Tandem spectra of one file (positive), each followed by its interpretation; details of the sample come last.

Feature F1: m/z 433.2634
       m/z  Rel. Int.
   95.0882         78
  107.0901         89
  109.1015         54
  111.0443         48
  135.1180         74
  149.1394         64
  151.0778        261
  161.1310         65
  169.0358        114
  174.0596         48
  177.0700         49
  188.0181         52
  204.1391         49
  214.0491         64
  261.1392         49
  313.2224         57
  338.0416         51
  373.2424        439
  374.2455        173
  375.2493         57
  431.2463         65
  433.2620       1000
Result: Neutral losses: C2H4O2 to 373.2424. Small ions: 149.1394 C5H17N4O+, 135.1180 C10H15+. RT = 11.4 min

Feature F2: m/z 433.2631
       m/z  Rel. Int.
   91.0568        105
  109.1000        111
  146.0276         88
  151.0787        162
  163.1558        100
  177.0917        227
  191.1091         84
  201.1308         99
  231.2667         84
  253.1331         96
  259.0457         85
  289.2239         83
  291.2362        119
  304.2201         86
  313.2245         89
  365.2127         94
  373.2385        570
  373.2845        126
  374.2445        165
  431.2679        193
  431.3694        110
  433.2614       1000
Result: Neutral losses: C5H7NO3 to 304.2201. Small ions: 163.1558 C6H19N4O+. RT = 11.4 min

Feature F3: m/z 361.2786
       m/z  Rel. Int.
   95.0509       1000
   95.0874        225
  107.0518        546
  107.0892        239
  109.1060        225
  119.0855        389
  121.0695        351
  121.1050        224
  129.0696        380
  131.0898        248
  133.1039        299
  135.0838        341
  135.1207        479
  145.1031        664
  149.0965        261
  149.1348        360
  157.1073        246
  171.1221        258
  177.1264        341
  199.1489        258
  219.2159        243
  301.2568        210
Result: Tentative formulas, best first: C20H41O3S+, score 0.09. Neutral losses: C2H4O2 to 301.2568. Small ions: 95.0874 C7H11+, 95.0509 C6H7O+. RT = 11.6 min

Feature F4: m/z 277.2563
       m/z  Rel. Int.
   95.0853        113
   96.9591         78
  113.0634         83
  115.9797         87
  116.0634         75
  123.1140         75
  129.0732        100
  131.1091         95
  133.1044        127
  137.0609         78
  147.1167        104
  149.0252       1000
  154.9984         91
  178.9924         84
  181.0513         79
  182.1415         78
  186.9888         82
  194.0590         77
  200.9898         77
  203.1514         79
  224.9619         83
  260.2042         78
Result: Unknown. RT = 11.8 min

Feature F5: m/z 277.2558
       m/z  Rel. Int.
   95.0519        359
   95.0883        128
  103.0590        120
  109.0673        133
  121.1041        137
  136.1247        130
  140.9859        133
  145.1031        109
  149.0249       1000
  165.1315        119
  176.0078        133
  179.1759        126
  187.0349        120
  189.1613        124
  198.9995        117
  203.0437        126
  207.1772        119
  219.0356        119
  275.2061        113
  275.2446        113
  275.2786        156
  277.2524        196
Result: Best ion formula, uncertain: C19H33O+. A better scan would help confirm this. Some main peaks are unassigned, so the spectrum may be mixed. RT = 12.0 min

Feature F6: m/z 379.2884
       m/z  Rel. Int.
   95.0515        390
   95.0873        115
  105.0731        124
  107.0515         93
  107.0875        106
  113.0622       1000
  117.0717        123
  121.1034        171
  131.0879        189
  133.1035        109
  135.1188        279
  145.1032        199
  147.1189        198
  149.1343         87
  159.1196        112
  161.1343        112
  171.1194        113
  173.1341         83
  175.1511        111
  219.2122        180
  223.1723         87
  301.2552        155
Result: Small ions: 149.1343 C11H17+, 135.1188 C10H15+, 95.0873 C7H11+. RT = 11.6 min

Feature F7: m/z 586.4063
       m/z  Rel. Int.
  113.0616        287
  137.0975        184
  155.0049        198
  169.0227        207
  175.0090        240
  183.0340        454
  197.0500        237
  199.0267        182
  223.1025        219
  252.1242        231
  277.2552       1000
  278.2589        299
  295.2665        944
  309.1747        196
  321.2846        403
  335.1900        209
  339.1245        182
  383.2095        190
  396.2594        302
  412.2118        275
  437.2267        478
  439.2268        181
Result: Small ions: 169.0227 C6H5N2O4+, 113.0616 C6H9O2+. RT = 12.1 min

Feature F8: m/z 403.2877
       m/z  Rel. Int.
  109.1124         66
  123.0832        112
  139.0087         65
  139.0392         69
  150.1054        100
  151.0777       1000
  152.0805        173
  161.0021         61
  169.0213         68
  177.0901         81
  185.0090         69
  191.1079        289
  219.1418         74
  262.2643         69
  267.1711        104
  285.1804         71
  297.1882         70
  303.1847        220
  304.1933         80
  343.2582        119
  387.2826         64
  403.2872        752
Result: Best ion formula, uncertain: C25H39O4+. A better scan would help confirm this. Some main peaks are unassigned, so the spectrum may be mixed. RT = 11.2 min

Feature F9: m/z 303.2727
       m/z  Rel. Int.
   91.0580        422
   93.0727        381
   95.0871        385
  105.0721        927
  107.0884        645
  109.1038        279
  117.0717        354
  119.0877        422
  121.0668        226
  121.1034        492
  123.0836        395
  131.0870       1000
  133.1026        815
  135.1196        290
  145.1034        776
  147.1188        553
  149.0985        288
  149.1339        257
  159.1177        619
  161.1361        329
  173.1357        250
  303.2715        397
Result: Small ions: 149.1339 C11H17+, 95.0871 C7H11+. RT = 12.0 min

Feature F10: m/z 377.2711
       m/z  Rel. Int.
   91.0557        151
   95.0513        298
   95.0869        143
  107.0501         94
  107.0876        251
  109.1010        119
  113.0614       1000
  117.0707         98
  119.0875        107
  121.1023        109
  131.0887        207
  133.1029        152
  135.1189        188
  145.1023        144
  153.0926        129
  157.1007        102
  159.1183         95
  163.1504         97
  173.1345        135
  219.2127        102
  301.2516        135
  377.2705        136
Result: Small ions: 121.1023 C9H13+, 113.0614 C6H9O2+, 95.0869 C7H11+. RT = 11.8 min

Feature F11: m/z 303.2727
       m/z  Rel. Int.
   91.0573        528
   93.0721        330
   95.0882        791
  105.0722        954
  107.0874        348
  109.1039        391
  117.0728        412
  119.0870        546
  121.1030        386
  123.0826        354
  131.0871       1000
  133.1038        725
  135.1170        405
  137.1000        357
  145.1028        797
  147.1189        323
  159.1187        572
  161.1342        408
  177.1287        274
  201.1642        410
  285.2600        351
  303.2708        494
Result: Neutral losses: H2O to 285.2600. Small ions: 121.1030 C9H13+, 107.0874 C8H11+. RT = 12.0 min

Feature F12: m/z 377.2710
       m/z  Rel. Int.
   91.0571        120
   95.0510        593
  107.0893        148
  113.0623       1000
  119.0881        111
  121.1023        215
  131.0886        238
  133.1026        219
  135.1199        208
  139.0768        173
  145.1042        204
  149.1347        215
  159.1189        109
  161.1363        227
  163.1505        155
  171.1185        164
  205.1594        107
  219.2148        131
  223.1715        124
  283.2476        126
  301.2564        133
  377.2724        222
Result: Small ions: 121.1023 C9H13+, 95.0510 C6H7O+. RT = 11.8 min

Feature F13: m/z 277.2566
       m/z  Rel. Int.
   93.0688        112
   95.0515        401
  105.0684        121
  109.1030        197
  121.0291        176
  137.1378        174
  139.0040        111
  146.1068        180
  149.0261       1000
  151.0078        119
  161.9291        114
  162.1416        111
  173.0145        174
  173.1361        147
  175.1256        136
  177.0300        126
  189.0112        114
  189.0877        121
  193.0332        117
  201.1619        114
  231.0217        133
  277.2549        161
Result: Small ions: 109.1030 C8H13+. RT = 12.1 min

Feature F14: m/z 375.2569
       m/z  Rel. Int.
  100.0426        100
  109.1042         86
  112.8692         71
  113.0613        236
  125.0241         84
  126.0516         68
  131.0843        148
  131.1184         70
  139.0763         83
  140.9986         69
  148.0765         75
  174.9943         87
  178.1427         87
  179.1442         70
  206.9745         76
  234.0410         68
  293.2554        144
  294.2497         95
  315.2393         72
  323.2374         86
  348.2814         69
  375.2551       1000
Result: Neutral losses: C2H4O2 to 315.2393. Small ions: 113.0613 C6H9O2+. RT = 11.4 min

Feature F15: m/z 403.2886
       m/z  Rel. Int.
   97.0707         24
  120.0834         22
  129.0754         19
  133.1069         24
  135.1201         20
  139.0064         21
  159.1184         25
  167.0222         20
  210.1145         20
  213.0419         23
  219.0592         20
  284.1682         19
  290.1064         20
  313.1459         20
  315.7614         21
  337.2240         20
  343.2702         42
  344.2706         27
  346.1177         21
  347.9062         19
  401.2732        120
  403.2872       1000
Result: Best ion formula, uncertain: C25H39O4+. A better scan would help confirm this. RT = 11.9 min

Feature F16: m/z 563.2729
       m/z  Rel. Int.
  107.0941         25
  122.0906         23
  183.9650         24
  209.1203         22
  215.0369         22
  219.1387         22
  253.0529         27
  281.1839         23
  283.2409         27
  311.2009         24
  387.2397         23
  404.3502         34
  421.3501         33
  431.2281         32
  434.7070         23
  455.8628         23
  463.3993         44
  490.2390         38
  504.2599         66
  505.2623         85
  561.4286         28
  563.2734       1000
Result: Neutral losses: C5H8O4 to 431.2281, C6H8O6 to 387.2397. RT = 11.6 min

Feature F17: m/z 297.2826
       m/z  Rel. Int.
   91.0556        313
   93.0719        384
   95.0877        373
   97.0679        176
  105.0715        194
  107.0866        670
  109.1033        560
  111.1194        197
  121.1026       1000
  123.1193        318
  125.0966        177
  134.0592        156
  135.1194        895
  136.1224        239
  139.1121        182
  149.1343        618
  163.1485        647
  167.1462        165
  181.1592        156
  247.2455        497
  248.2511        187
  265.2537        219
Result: Tentatively the lipid FA 18:1 methyl ester (C19H36O2, [M+H]+). Some main peaks are unassigned, so the spectrum may be mixed. RT = 12.0 min

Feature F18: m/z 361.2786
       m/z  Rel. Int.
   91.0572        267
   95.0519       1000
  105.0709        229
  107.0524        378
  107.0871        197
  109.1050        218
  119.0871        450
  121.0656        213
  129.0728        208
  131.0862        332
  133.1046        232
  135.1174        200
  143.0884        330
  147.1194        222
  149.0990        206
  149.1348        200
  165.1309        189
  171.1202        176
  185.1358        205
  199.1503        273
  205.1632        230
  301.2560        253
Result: Neutral losses: C2H4O2 to 301.2560. Small ions: 135.1174 C10H15+, 107.0871 C8H11+. RT = 11.6 min

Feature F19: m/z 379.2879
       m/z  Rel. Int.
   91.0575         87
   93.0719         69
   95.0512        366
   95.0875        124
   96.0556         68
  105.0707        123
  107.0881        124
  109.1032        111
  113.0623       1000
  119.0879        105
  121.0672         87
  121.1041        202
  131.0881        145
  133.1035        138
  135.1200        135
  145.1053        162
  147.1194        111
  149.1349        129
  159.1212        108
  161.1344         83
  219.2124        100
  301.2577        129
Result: Best ion formula, uncertain: C23H39O4+. This spectrum alone may not be enough to confirm it. Some main peaks are unassigned, so the spectrum may be mixed. RT = 11.7 min

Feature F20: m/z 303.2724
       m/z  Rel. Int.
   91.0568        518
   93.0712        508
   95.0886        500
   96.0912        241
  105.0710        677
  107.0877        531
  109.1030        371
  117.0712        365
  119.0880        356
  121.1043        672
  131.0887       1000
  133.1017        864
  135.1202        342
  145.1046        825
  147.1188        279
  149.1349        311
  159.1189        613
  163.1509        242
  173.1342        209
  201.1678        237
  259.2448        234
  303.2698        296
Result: Best ion formula, uncertain: C21H35O+. Some main peaks are unassigned, so the spectrum may be mixed. RT = 11.9 min

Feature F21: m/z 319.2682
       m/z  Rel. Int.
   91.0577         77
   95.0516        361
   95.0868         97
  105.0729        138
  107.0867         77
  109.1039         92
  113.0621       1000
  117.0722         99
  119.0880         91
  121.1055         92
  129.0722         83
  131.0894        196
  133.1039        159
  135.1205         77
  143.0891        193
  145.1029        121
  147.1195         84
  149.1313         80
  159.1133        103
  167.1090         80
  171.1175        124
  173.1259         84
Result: Small ions: 107.0867 C8H11+, 95.0868 C7H11+. RT = 11.6 min

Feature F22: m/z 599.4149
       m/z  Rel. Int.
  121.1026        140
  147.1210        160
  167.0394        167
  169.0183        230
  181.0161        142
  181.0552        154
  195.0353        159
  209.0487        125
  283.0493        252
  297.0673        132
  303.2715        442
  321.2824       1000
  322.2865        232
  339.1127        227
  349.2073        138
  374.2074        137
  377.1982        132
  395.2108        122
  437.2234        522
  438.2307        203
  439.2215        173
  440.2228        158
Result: Small ions: 121.1026 C9H13+. RT = 12.0 min

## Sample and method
Organism: Homo sapiens
MS platform: maXis
Study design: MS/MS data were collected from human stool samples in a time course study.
Method: maXis instrument, MS/MS
Material: stool
Data set: Human Stool Study from Human Stool
Tags: Human, Time Course, Stool
MassIVE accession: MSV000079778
